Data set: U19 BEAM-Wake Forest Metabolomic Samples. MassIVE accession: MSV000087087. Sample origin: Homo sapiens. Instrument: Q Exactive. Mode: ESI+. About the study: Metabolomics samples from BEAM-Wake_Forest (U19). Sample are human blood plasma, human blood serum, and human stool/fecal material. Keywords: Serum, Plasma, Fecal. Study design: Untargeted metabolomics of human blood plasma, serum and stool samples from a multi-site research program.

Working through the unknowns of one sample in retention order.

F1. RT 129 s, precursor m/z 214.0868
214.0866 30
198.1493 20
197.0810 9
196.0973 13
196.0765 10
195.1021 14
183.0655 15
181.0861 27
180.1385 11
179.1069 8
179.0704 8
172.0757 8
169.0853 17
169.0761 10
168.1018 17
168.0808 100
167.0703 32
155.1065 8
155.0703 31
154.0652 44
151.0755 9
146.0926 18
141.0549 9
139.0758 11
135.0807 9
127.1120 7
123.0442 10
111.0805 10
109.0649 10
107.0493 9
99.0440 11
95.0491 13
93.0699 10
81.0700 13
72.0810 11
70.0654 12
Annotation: Best ion formula, uncertain: C13H12NO2+.

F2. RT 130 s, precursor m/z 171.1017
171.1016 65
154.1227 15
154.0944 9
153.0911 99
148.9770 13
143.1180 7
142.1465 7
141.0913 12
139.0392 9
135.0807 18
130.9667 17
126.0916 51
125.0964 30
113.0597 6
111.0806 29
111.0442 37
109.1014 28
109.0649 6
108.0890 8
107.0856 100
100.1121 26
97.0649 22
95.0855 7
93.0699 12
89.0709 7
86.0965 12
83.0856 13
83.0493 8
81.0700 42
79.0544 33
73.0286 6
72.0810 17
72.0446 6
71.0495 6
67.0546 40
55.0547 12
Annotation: Precursor loses H2O to 153.0911, CH2O2 to 125.0964, C2H4O2 to 111.0806, CH2O2 + H2O to 107.0856. Low-mass fragments fit 141.0913 C8H13O2+, 126.0916 C7H12NO+, 125.0964 C8H13O+, 113.0597 C6H9O2+, 111.0806 C7H11O+, 111.0442 C6H7O2+, 109.1014 C8H13+, 109.0649 C7H9O+, 107.0856 C8H11+, 97.0649 C6H9O+, 95.0855 C7H11+, 93.0699 C7H9+, 83.0856 C6H11+, 83.0493 C5H7O+, 81.0700 C6H9+, 79.0544 C6H7+, 73.0286 C3H5O2+, 71.0495 C4H7O+, 67.0546 C5H7+, 55.0547 C4H7+.

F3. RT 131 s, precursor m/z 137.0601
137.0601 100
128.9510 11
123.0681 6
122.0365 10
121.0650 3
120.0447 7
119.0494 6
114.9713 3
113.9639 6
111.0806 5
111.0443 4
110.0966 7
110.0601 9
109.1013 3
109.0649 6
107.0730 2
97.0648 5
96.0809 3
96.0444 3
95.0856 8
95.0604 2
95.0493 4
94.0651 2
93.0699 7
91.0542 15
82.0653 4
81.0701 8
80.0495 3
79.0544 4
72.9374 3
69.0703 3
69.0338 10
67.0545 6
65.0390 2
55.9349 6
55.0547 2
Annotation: Ion formula C8H9O2+; adduct and structure open.

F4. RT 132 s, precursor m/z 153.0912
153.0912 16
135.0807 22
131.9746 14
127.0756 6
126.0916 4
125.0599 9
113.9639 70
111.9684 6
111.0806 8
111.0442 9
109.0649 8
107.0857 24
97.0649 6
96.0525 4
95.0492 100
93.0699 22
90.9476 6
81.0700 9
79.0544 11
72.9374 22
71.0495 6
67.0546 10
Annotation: Likely formula C9H12O2 ([M+H]+, ion C9H13O2+). (p = 0.89).
Annotated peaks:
67.0546: C5H7+
71.0495: C4H7O+
79.0544: C6H7+
81.0700: C6H9+
93.0699: C7H9+
95.0492: C6H7O+
97.0649: C6H9O+
107.0857: C8H11+
109.0649: C7H9O+
111.0442: C6H7O2+
111.0806: C7H11O+
125.0599: C7H9O2+
127.0756: C7H11O2+
135.0807: C9H11O+
153.0912: precursor

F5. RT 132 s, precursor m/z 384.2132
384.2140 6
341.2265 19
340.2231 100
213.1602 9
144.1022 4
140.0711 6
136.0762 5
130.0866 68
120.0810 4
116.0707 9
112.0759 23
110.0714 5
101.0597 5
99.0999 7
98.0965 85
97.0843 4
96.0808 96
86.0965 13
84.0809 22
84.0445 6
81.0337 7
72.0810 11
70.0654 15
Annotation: Candidate ion formulas, none certain: C18H30N3O6+ (score 0.61, explains 92%). The first would be C18H29N3O6 as [M+H]+. If C18H30N3O6+: main product ions: 340.2231 C17H30N3O4+, 213.1602 C11H21N2O2+, 144.1022 C7H14NO2+, 140.0711 C7H10NO2+, 136.0762 C8H10NO+, 130.0866 C6H12NO2+, 120.0810 C8H10N+, 116.0707 C5H10NO2+, 112.0759 C6H10NO+, 110.0714 C5H8N3+, 101.0597 C5H9O2+, 98.0965 C6H12N+, 96.0808 C6H10N+, 86.0965 C5H12N+, 84.0809 C5H10N+, 84.0445 C4H6NO+, 81.0337 C5H5O+, 72.0810 C4H10N+, 70.0654 C4H8N+. Precursor loses CO2 to 340.2231.

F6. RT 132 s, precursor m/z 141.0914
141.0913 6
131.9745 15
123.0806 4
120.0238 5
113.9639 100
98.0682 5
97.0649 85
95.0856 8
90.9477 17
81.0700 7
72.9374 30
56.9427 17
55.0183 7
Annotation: Ion formula C8H13O2+; adduct and structure open. Some main peaks are unassigned, so the spectrum may be mixed.

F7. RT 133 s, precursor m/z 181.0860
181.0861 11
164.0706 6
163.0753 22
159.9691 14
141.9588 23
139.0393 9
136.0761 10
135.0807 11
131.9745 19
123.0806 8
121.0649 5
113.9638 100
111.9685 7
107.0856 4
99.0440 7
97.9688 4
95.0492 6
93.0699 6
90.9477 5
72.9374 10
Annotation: Best ion formula, uncertain: C10H13O3+. Some main peaks are unassigned, so the spectrum may be mixed.

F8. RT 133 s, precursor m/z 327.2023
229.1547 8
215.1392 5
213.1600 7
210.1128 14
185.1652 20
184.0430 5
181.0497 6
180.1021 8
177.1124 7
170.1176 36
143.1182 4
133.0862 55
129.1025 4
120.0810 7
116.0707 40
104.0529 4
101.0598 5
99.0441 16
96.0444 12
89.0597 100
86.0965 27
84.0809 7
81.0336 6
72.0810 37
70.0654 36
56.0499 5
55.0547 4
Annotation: Candidate ion formulas, none certain: C15H27N4O4+ (score 0.36, explains 97%). Low-mass fragments fit 170.1176 C9H16NO2+, 133.0862 C6H13O3+, 120.0810 C8H10N+, 116.0707 C5H10NO2+, 99.0441 C5H7O2+, 96.0444 C5H6NO+, 89.0597 C4H9O2+, 86.0965 C5H12N+, 84.0809 C5H10N+, 81.0336 C5H5O+, 72.0810 C4H10N+, 70.0654 C4H8N+. Commonly read as 133.0862 (polyethylene glycol unit), 89.0597 (polyethylene glycol unit), 86.0965 (leucine or isoleucine immonium), though other structures fit.

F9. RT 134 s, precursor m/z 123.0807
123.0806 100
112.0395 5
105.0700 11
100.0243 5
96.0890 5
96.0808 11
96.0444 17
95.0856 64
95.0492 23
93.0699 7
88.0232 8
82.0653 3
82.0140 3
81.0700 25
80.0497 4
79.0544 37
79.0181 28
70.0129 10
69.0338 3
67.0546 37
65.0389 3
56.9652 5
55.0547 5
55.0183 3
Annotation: Likely formula C8H10O ([M+H]+, ion C8H11O+). (p = 0.85).
Annotated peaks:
55.0183: C3H3O+
55.0547: C4H7+
65.0389: C5H5+
67.0546: C5H7+
69.0338: C4H5O+
79.0181: C5H3O+
79.0544: C6H7+
81.0700: C6H9+
93.0699: C7H9+
95.0492: C6H7O+
95.0856: C7H11+
105.0700: C8H9+
123.0806: precursor

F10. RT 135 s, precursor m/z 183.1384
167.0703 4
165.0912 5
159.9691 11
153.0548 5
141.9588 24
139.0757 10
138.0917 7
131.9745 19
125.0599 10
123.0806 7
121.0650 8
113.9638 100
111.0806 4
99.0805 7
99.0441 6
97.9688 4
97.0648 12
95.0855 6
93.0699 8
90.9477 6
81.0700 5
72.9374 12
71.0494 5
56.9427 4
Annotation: Ion formula C11H19O2+; adduct and structure open. This scan alone may not settle the call. Some main peaks are unassigned, so the spectrum may be mixed.

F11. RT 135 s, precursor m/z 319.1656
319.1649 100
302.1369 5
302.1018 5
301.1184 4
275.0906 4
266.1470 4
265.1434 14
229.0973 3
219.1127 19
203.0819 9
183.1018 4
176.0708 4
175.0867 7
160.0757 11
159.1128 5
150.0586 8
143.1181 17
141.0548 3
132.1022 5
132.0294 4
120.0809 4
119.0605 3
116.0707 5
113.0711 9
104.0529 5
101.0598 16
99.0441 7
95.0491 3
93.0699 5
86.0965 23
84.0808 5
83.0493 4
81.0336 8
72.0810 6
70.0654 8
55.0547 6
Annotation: Best ion formula, uncertain: C17H23N2O4+. This scan alone may not settle the call. (p = 0.78).
Annotated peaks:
55.0547: C4H7+
70.0654: C4H8N+
72.0810: C4H10N+
81.0336: C5H5O+
83.0493: C5H7O+
84.0808: C5H10N+
86.0965: C5H12N+
93.0699: C7H9+
95.0491: C6H7O+
99.0441: C5H7O2+
101.0598: C5H9O2+
113.0711: C5H9N2O+
116.0707: C5H10NO2+
119.0605: C7H7N2+
120.0809: C8H10N+
132.0294: C4H6NO4+
132.1022: C6H14NO2+
141.0548: C7H9O3+
143.1181: C7H15N2O+
159.1128: C7H15N2O2+
160.0757: C10H10NO+
175.0867: C10H11N2O+
176.0708: C10H10NO2+
183.1018: C10H15O3+
203.0819: C11H11N2O2+
219.1127: C12H15N2O2+
229.0973: C13H13N2O2+
265.1434: C15H21O4+
319.1649: precursor

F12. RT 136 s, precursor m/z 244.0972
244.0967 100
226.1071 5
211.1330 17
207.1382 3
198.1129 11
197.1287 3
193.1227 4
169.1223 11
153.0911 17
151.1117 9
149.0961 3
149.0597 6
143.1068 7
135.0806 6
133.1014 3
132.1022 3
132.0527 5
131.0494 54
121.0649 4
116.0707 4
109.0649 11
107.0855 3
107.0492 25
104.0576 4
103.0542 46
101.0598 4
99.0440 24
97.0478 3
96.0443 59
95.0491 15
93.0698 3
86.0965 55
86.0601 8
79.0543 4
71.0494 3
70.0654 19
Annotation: Best ion formula, uncertain: C14H14NO3+. (p = 0.67).
Possible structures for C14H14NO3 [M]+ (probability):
2-(3-hydroxypyridin-1-ium-1-yl)-3-phenylpropanoate, O=C(O)C(Cc1ccccc1)[n+]1cccc(O)c1 0.38
not listed 0.62
Annotated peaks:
70.0654: C4H8N+
71.0494: C4H7O+
79.0543: C6H7+
86.0601: C4H8NO+
93.0698: C7H9+
95.0491: C6H7O+
96.0443: C5H6NO+
99.0440: C5H7O2+
101.0598: C5H9O2+
103.0542: C8H7+
107.0492: C7H7O+
107.0855: C8H11+
109.0649: C7H9O+
121.0649: C8H9O+
131.0494: C9H7O+
135.0806: C9H11O+
149.0597: C9H9O2+
244.0967: precursor

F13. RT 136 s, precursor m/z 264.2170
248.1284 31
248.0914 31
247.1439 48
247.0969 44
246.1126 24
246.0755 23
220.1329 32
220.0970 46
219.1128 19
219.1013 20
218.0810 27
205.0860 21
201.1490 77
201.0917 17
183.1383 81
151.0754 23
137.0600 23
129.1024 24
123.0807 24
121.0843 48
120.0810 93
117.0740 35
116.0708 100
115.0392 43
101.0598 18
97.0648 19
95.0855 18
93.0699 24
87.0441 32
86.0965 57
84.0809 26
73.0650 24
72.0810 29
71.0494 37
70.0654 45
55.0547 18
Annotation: Best ion formula, uncertain: C13H30NO4+. (p = 0.78).
Annotated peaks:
55.0547: C4H7+
71.0494: C4H7O+
73.0650: C4H9O+
87.0441: C4H7O2+
93.0699: C7H9+
95.0855: C7H11+
97.0648: C6H9O+
101.0598: C5H9O2+
115.0392: C5H7O3+
123.0807: C8H11O+
183.1383: C11H19O2+
201.1490: C11H21O3+

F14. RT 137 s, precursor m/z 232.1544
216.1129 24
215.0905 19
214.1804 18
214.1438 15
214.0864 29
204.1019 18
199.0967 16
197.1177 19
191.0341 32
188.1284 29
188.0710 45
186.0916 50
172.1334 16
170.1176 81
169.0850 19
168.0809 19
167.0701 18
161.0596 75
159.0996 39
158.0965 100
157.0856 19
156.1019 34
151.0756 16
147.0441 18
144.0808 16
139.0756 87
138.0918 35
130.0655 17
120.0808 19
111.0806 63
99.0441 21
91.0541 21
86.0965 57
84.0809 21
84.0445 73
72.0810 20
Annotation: Ion formula C11H22NO4+; adduct and structure open. This scan alone may not settle the call. (p = 0.98).
Annotated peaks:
91.0541: C7H7+
99.0441: C5H7O2+
111.0806: C7H11O+
139.0756: C8H11O2+
151.0756: C9H11O2+
156.1019: C8H14NO2+
157.0856: C8H13O3+
170.1176: C9H16NO2+
172.1334: C9H18NO2+
188.1284: C9H18NO3+
197.1177: C11H17O3+
214.1438: C11H20NO3+

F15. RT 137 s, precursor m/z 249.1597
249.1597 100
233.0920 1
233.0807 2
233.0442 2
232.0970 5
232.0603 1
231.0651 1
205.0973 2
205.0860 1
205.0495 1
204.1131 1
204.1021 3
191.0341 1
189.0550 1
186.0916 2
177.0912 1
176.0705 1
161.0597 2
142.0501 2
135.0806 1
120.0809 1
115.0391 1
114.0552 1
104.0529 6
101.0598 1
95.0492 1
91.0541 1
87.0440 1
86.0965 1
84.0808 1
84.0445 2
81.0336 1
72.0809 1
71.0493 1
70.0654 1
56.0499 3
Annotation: Best ion formula, uncertain: C14H21N2O2+. This scan alone may not settle the call. (p = 0.73).
Annotated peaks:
56.0499: C3H6N+
70.0654: C4H8N+
71.0493: C4H7O+
72.0809: C4H10N+
81.0336: C5H5O+
84.0445: C4H6NO+
84.0808: C5H10N+
86.0965: C5H12N+
87.0440: C4H7O2+
91.0541: C7H7+
95.0492: C6H7O+
101.0598: C5H9O2+
114.0552: C5H8NO2+
120.0809: C8H10N+
135.0806: C9H11O+
161.0597: C10H9O2+
176.0705: C10H10NO2+
177.0912: C11H13O2+
186.0916: C12H12NO+
204.1021: C12H14NO2+
205.0973: C11H13N2O2+
249.1597: precursor
